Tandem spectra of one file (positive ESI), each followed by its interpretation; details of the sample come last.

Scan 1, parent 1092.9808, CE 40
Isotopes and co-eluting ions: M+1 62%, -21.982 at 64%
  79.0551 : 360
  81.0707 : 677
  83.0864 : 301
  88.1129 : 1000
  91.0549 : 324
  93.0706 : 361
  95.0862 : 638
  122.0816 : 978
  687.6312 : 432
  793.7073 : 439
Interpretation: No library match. Formula: undetermined. Fragments with one fitting formula: 122.0816 C4H12NO3+, 95.0862 C7H11+, 93.0706 C7H9+, 91.0549 C7H7+, 88.1129 C5H14N+, 83.0864 C6H11+, 81.0707 C6H9+, 79.0551 C6H7+. Commonly read as 91.0549 (benzyl or tropylium), though other structures fit. It comes off at 725 s.

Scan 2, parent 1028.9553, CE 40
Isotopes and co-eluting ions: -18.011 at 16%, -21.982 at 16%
  81.0707 : 675 [C6H9+]
  83.0864 : 442 [C6H11+]
  95.0863 : 561 [C7H11+]
  97.1020 : 276 [C7H13+]
  102.1283 : 353
  604.5399 : 340
  618.5563 : 268
  716.6664 : 281
  729.6758 : 363
  730.6805 : 1000
Interpretation: Best ion formula, uncertain: C66H126NO6+. A better scan would help confirm this. It comes off at 725 s.

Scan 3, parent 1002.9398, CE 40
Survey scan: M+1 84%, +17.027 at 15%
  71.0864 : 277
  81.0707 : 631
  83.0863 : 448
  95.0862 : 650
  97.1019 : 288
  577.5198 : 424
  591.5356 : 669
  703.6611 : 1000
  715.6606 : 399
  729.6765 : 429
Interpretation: The ion is C64H124NO6+. It comes off at 725 s.

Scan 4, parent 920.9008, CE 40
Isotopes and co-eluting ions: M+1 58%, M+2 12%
  69.0707 : 281 [C5H9+]
  71.0864 : 917 [C5H11+]
  81.0707 : 184 [C6H9+]
  83.0863 : 211 [C6H11+]
  85.1020 : 583 [C6H13+]
  537.5252 : 507
  565.5569 : 308
  647.6344 : 1000
  661.6129 : 246
  675.6658 : 245
Interpretation: The ion is C59H118NO5+. Likely class: Glycerolipids. It comes off at 726 s.

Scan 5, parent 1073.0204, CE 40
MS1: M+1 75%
  85.1020 : 94 [C6H13+]
  88.1128 : 257
  102.1283 : 1000
Interpretation: Best ion formula, uncertain: C69H134NO6+. It comes off at 726 s.

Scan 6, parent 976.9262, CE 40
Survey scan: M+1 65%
  69.0707 : 406 [C5H9+]
  71.0863 : 407 [C5H11+]
  81.0707 : 592 [C6H9+]
  83.0863 : 341 [C6H11+]
  95.0862 : 662 [C7H11+]
  109.1016 : 284 [C8H13+]
  563.5039 : 276
  577.5198 : 1000
  677.6450 : 940
  703.6609 : 982
Interpretation: The ion is C62H122NO6+. It comes off at 727 s.

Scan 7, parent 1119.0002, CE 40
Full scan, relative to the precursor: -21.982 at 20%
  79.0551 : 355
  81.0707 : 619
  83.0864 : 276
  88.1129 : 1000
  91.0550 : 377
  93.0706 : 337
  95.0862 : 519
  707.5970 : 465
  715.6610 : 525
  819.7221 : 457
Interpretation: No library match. Formula: undetermined. Fragments with one fitting formula: 95.0862 C7H11+, 93.0706 C7H9+, 91.0550 C7H7+, 88.1129 C5H14N+, 83.0864 C6H11+, 81.0707 C6H9+, 79.0551 C6H7+. Commonly read as 91.0550 (benzyl or tropylium), though other structures fit. It comes off at 727 s.

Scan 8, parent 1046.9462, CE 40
  79.0550 : 137 [C6H7+]
  81.0707 : 145 [C6H9+]
  85.1020 : 121 [C6H13+]
  88.1128 : 532 [C5H14N+]
  91.0550 : 207 [C7H7+]
  95.0862 : 124 [C7H11+]
  102.1283 : 1000 [C6H16N+]
  761.6451 : 582 [C49H86NaO4+]
  763.6602 : 259 [C49H88NaO4+]
  789.6758 : 280 [C51H90NaO4+]
Interpretation: Best ion formula, uncertain: C67H125NNaO5+. This ion alone may not settle the call. The spectrum may be mixed. It comes off at 727 s.

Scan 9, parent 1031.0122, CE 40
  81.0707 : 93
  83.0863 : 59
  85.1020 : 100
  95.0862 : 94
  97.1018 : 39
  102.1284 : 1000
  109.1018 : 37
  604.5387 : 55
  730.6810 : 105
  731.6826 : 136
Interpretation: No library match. Formula: undetermined. Fragments with one fitting formula: 102.1284 C6H16N+, 95.0862 C7H11+, 85.1020 C6H13+, 83.0863 C6H11+, 81.0707 C6H9+. The spectrum may be mixed. It comes off at 727 s.

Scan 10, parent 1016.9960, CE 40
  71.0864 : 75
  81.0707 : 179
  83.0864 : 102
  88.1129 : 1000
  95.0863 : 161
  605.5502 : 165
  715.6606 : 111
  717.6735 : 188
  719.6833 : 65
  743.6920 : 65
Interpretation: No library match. Formula: undetermined. Fragments with one fitting formula: 95.0863 C7H11+, 88.1129 C5H14N+, 83.0864 C6H11+, 81.0707 C6H9+, 71.0864 C5H11+. The spectrum may be mixed. It comes off at 727 s.

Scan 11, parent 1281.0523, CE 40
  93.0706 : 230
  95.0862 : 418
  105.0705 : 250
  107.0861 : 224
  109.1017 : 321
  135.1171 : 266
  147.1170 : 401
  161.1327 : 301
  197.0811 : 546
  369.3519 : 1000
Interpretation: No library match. Formula: undetermined. Fragments with one fitting formula: 109.1017 C8H13+, 107.0861 C8H11+, 105.0705 C8H9+, 95.0862 C7H11+, 93.0706 C7H9+. It comes off at 727 s.

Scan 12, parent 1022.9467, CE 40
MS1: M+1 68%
  71.0864 : 825 [C5H11+]
  79.0550 : 374 [C6H7+]
  81.0707 : 516 [C6H9+]
  85.1019 : 679 [C6H13+]
  91.0550 : 555 [C7H7+]
  95.0862 : 390 [C7H11+]
  675.6656 : 856
  677.6823 : 461
  739.6610 : 395
  765.6735 : 1000
Interpretation: Best ion formula, uncertain: C67H124NO5+. This ion alone may not settle the call. It comes off at 728 s.

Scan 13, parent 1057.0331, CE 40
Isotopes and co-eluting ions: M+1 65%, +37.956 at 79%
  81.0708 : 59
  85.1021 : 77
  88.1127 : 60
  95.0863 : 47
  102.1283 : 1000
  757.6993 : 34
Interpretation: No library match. Formula: undetermined. Fragments with one fitting formula: 102.1283 C6H16N+, 88.1127 C5H14N+, 85.1021 C6H13+, 81.0708 C6H9+. It comes off at 728 s.

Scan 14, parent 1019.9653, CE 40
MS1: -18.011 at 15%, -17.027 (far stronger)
  81.0707 : 881 [C6H9+]
  83.0863 : 569 [C6H11+]
  88.1128 : 705 [C5H14N+]
  95.0863 : 767 [C7H11+]
  606.5525 : 568
  607.5599 : 673
  717.6672 : 519 [C46H87NO4+•]
  718.6758 : 798 [C46H88NO4+]
  719.6849 : 1000
  720.6863 : 863
Interpretation: Best ion formula, uncertain: C64H127N2O6+. This ion alone may not settle the call. It comes off at 728 s.

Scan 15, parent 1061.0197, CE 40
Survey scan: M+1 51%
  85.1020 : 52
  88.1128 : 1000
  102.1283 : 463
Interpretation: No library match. Formula: undetermined. Fragments with one fitting formula: 102.1283 C6H16N+, 88.1128 C5H14N+, 85.1020 C6H13+. It comes off at 729 s.

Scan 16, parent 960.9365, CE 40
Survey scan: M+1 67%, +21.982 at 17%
  69.0708 : 952 [C5H9+]
  71.0864 : 897 [C5H11+]
  81.0707 : 519 [C6H9+]
  83.0863 : 744 [C6H11+]
  85.1020 : 637 [C6H13+]
  102.1284 : 1000
  563.5399 : 610
  661.6471 : 656
  687.6645 : 983
  689.6769 : 499
Interpretation: Best ion formula, uncertain: C62H122NO5+. It comes off at 729 s.

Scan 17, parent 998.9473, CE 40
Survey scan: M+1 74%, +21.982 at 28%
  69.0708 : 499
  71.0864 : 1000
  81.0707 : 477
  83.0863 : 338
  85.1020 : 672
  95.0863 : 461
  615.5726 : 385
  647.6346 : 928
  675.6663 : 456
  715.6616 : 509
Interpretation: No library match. Formula: undetermined. Fragments with one fitting formula: 95.0863 C7H11+, 85.1020 C6H13+, 83.0863 C6H11+, 81.0707 C6H9+, 71.0864 C5H11+, 69.0708 C5H9+. It comes off at 729 s.

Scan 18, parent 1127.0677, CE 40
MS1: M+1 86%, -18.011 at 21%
  85.1020 : 80 [C6H13+]
  102.1284 : 1000
Interpretation: Best ion formula, uncertain: C73H140NO6+. A better scan would help confirm this. It comes off at 729 s.

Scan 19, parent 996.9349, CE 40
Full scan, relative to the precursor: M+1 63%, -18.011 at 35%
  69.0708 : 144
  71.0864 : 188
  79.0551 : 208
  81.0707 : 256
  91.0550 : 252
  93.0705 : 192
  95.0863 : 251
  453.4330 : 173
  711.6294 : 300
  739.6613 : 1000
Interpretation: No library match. Formula: undetermined. Fragments with one fitting formula: 95.0863 C7H11+, 93.0705 C7H9+, 91.0550 C7H7+, 81.0707 C6H9+, 79.0551 C6H7+, 71.0864 C5H11+, 69.0708 C5H9+. Commonly read as 91.0550 (benzyl or tropylium), though other structures fit. It comes off at 729 s.

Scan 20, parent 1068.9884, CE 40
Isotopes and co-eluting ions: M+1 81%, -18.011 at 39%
  79.0551 : 406 [C6H7+]
  81.0707 : 994 [C6H9+]
  83.0863 : 504 [C6H11+]
  95.0862 : 919 [C7H11+]
  657.5828 : 670
  659.5980 : 490
  685.6143 : 432
  687.6294 : 472
  715.6607 : 418
  769.7079 : 1000
Interpretation: Best ion formula, uncertain: C69H130NO6+. A better scan would help confirm this. It comes off at 729 s.

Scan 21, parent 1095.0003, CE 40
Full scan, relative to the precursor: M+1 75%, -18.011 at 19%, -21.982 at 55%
  79.0551 : 313 [C6H7+]
  81.0707 : 708 [C6H9+]
  83.0863 : 277 [C6H11+]
  88.1129 : 1000 [C5H14N+]
  93.0706 : 358 [C7H9+]
  95.0862 : 646 [C7H11+]
  683.5980 : 442 [C43H80NaO4+]
  685.6143 : 441 [C43H82NaO4+]
  715.6616 : 307 [C45H88NaO4+]
  795.7239 : 510 [C51H96NaO4+]
Interpretation: Best ion formula, uncertain: C69H133NNaO6+. This ion alone may not settle the call. It comes off at 730 s.

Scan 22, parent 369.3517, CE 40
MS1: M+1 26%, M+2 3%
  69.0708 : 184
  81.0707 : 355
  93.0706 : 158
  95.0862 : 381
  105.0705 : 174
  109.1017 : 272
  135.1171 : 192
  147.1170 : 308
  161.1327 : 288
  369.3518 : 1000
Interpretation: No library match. Formula: undetermined. Fragments with one fitting formula: 109.1017 C8H13+, 105.0705 C8H9+, 95.0862 C7H11+, 93.0706 C7H9+, 81.0707 C6H9+, 69.0708 C5H9+. It comes off at 730 s.

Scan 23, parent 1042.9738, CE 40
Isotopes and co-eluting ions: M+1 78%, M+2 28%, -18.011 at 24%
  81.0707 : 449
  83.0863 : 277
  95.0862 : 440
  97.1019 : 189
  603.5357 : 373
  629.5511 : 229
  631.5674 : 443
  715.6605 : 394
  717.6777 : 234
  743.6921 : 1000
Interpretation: The ion is C67H128NO6+. It comes off at 730 s.

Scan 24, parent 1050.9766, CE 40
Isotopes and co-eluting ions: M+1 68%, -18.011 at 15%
  79.0551 : 210 [C6H7+]
  81.0707 : 314 [C6H9+]
  83.0864 : 267 [C6H11+]
  85.1020 : 539 [C6H13+]
  91.0551 : 281 [C7H7+]
  95.0862 : 252 [C7H11+]
  97.1019 : 214 [C7H13+]
  639.5721 : 347
  675.6672 : 286 [C45H87O3+]
  703.6978 : 1000
Interpretation: The ion is C69H128NO5+. A better scan would help confirm this. It comes off at 730 s.

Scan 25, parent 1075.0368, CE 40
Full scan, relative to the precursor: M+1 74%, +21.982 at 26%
  85.1021 : 79 [C6H13+]
  88.1129 : 75
  102.1284 : 1000
  789.6783 : 57
  791.6932 : 36
Interpretation: Best ion formula, uncertain: C69H136NO6+. It comes off at 731 s.

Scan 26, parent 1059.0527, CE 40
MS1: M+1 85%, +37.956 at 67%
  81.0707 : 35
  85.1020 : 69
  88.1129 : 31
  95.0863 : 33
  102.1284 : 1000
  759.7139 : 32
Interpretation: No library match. Formula: undetermined. Fragments with one fitting formula: 102.1284 C6H16N+, 85.1020 C6H13+. It comes off at 731 s.

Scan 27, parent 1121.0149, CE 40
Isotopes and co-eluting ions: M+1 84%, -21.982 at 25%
  79.0551 : 263 [C6H7+]
  81.0708 : 472 [C6H9+]
  88.1129 : 1000 [C5H14N+]
  91.0551 : 257 [C7H7+]
  93.0708 : 260 [C7H9+]
  95.0863 : 425 [C7H11+]
  121.1017 : 207 [C9H13+]
  709.6154 : 443 [C45H82NaO4+]
  715.6614 : 520 [C45H88NaO4+]
  821.7408 : 399 [C53H98NaO4+]
Interpretation: Best ion formula, uncertain: C71H135NNaO6+. This ion alone may not settle the call. It comes off at 731 s.

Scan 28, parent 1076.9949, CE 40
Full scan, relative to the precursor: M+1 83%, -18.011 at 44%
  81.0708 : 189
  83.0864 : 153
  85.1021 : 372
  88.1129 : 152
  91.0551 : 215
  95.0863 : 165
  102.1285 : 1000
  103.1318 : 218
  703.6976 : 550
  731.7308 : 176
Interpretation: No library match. Formula: undetermined. Fragments with one fitting formula: 102.1285 C6H16N+, 95.0863 C7H11+, 91.0551 C7H7+, 88.1129 C5H14N+, 85.1021 C6H13+, 83.0864 C6H11+, 81.0708 C6H9+. Commonly read as 91.0551 (benzyl or tropylium), though other structures fit. It comes off at 731 s.

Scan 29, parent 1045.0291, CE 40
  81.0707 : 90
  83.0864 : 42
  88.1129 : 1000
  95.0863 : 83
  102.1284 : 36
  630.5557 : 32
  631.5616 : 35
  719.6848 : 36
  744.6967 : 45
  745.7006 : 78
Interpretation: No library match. Formula: undetermined. Fragments with one fitting formula: 95.0863 C7H11+, 88.1129 C5H14N+, 81.0707 C6H9+. The spectrum may be mixed. It comes off at 731 s.

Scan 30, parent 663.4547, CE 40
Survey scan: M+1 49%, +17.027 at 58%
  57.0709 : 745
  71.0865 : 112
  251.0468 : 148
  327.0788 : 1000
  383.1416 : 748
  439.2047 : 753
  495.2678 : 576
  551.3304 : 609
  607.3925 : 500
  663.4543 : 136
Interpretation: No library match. Formula: undetermined. Fragments with one fitting formula: 71.0865 C5H11+. It comes off at 731 s.

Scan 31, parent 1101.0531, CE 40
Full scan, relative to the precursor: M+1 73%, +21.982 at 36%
  85.1021 : 78 [C6H13+]
  88.1130 : 354
  102.1285 : 1000
  301.7932 : 33
Interpretation: Best ion formula, uncertain: C71H138NO6+. It comes off at 732 s.

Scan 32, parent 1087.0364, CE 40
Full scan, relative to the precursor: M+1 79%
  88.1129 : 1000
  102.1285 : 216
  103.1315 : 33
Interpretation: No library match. Formula: undetermined. Fragments with one fitting formula: 102.1285 C6H16N+, 88.1129 C5H14N+. It comes off at 732 s.

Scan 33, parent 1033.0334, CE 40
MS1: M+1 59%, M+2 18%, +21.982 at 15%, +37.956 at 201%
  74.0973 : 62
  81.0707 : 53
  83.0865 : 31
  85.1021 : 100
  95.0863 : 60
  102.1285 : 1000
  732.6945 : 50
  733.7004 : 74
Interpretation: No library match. Formula: undetermined. Fragments with one fitting formula: 102.1285 C6H16N+, 95.0863 C7H11+, 85.1021 C6H13+, 81.0707 C6H9+, 74.0973 C4H12N+. It comes off at 732 s.

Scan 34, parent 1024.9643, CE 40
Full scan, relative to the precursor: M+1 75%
  71.0865 : 709 [C5H11+]
  81.0708 : 465 [C6H9+]
  85.1020 : 521 [C6H13+]
  91.0550 : 373 [C7H7+]
  93.0707 : 354 [C7H9+]
  95.0863 : 387 [C7H11+]
  677.6827 : 977 [C45H89O3+]
  739.6609 : 611
  741.6764 : 371
  767.6926 : 1000
Interpretation: Best ion formula, uncertain: C67H126NO5+. It comes off at 732 s.

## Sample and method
Species: Homo sapiens; Rickettsia parkeri
Mass spectrometer: Thermo Q Exactive HF hybrid Orbitrap
Sample: time: 4 days; material: A549 cells; strain: A549; treatment: Rickettsia parkeri infection
Study: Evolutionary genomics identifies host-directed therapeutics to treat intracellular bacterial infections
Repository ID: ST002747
